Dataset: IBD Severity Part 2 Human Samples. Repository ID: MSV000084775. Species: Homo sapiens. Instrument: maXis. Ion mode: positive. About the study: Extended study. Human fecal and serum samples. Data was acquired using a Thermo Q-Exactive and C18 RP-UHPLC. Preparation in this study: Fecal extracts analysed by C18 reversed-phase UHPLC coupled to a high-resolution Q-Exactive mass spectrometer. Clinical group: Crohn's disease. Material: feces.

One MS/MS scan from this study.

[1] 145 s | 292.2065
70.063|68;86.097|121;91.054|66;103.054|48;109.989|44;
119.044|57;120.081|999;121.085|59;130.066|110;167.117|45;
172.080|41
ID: Best ion formula, uncertain: C21H26N+.
Structure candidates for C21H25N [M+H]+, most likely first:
1-benzyl-4-(3-phenylpropyl)-3,6-dihydro-2H-pyridine, C1=C(CCCc2ccccc2)CCN(Cc2ccccc2)C1 38%
none of these 62%
Assigned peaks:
86.097 C5H12N+
91.054 C7H7+
103.054 C8H7+
120.081 C8H10N+
130.066 C9H8N+
